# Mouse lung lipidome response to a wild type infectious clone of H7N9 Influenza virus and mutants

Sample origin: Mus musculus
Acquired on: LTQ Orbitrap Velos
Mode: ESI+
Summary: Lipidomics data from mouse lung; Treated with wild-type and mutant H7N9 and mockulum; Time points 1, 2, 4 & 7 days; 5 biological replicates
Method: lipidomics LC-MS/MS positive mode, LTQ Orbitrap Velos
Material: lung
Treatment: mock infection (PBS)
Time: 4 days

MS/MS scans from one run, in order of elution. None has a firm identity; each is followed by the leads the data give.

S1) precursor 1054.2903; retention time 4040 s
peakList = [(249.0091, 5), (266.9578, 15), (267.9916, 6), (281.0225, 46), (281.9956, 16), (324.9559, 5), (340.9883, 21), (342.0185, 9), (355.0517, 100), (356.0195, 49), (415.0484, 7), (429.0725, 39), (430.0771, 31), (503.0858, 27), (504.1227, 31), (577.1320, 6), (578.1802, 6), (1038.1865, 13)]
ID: Likely siloxane background ion. This scan alone may not settle the call.

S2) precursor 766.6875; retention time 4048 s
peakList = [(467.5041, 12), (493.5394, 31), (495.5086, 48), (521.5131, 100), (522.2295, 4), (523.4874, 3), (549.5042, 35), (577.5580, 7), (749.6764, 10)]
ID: Composition C47H92NO6+; not identified further. This scan alone may not settle the call.

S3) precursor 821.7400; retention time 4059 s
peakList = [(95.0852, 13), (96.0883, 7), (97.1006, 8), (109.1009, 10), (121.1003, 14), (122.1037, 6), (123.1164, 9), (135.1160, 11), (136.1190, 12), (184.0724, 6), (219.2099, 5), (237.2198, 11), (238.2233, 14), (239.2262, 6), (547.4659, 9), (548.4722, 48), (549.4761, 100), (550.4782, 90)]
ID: Ion formula probably C51H98NO6+. The selected precursor is its M+1 isotope peak.

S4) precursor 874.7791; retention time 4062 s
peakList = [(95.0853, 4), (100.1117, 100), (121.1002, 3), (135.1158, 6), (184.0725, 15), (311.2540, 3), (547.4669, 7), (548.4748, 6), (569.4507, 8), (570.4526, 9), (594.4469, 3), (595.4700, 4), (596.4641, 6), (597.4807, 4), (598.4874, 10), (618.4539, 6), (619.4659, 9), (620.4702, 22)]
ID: Ion formula probably C55H104NO6+.
Peak assignments: 135.1158: C10H15+; 184.0725: C9H12O4+•

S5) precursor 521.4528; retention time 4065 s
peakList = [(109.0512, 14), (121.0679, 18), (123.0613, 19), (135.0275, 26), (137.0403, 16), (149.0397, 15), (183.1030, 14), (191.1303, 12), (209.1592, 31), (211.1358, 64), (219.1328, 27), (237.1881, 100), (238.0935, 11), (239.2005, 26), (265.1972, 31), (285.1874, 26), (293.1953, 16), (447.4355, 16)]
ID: Composition C33H61O4+; not identified further. This scan alone may not settle the call.

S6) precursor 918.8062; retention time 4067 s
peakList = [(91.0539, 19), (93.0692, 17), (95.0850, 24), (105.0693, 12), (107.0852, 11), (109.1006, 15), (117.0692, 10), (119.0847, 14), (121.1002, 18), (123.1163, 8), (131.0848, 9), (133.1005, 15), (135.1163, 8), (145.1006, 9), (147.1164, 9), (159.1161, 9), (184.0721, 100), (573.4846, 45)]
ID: Low-mass fragments fit 159.1161 C12H15+, 147.1164 C11H15+, 145.1006 C11H13+, 135.1163 C10H15+, 133.1005 C10H13+, 131.0848 C10H11+, 123.1163 C9H15+, 121.1002 C9H13+, 119.0847 C9H11+, 117.0692 C9H9+, 109.1006 C8H13+, 107.0852 C8H11+, 105.0693 C8H9+, 95.0850 C7H11+, 93.0692 C7H9+, 91.0539 C7H7+. Commonly read as 91.0539 (benzyl or tropylium), though other structures fit.

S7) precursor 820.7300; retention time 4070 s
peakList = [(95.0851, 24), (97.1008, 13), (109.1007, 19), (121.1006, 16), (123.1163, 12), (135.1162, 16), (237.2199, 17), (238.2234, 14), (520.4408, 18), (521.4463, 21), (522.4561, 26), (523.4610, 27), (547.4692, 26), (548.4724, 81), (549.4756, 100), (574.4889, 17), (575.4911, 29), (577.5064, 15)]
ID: Ion formula probably C51H98NO6+. This scan alone may not settle the call.
Peak assignments: 95.0851: C7H11+; 97.1008: C7H13+; 109.1007: C8H13+; 121.1006: C9H13+; 123.1163: C9H15+; 135.1162: C10H15+; 237.2199: C16H29O+; 547.4692: C35H63O4+; 549.4756: C34H63NO4+•; 575.4911: C36H65NO4+•; 577.5064: C36H67NO4+•

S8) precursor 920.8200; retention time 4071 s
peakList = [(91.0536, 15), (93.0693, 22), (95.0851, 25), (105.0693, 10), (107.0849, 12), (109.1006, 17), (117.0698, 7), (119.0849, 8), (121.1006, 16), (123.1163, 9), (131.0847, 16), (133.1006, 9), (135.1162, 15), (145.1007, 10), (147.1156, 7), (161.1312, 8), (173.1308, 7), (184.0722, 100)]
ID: Low-mass fragments fit 161.1312 C12H17+, 147.1156 C11H15+, 145.1007 C11H13+, 135.1162 C10H15+, 133.1006 C10H13+, 131.0847 C10H11+, 123.1163 C9H15+, 121.1006 C9H13+, 119.0849 C9H11+, 117.0698 C9H9+, 109.1006 C8H13+, 107.0849 C8H11+, 105.0693 C8H9+, 95.0851 C7H11+, 93.0693 C7H9+, 91.0536 C7H7+.

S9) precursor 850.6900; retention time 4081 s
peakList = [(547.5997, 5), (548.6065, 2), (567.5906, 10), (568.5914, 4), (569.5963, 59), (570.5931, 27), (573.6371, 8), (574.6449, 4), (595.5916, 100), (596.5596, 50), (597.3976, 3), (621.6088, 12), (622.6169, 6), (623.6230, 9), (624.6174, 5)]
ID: Ion formula probably C53H94NaO6+. The selected precursor is its M+1 isotope peak.

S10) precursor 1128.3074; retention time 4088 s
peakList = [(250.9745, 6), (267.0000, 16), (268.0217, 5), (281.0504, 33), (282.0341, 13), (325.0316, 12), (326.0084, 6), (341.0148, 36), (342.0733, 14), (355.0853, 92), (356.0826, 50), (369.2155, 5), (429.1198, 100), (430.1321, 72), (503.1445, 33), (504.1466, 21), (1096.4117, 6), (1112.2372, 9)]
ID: Likely siloxane background ion. This scan alone may not settle the call.

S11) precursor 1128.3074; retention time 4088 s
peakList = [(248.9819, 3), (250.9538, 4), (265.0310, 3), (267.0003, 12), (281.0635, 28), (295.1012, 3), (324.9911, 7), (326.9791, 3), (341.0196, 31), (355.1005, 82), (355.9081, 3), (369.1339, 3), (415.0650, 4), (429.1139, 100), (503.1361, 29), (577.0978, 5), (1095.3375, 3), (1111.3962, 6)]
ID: Likely siloxane background ion. This scan alone may not settle the call.

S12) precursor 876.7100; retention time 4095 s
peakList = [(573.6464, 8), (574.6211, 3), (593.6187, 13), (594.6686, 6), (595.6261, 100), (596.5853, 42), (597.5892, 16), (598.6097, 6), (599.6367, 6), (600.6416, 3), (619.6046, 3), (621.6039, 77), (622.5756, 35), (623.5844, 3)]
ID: Ion formula probably C55H96NaO6+. The selected precursor is its M+1 isotope peak.

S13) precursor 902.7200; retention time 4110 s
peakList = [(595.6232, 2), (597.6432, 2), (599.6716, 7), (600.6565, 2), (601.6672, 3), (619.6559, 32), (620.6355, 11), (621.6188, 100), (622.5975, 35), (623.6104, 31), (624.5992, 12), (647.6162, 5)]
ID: Ion formula probably C58H96NO6+. This scan alone may not settle the call.
Peak assignments: 621.6188: C44H79N+•; 623.6104: C44H79O+

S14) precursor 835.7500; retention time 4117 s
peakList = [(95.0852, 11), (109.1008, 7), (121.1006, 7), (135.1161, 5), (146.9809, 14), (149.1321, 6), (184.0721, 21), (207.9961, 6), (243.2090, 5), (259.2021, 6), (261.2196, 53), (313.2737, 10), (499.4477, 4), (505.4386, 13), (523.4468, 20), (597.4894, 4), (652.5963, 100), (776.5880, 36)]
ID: Low-mass fragments fit 149.1321 C11H17+, 121.1006 C9H13+, 109.1008 C8H13+, 95.0852 C7H11+.

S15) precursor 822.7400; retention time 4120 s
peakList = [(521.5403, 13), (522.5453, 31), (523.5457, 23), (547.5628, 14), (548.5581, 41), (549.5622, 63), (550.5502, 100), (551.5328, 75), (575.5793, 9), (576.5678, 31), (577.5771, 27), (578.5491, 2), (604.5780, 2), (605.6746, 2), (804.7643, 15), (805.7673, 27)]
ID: Ion formula probably C51H98NO6+. The selected precursor is its M+2 isotope peak.
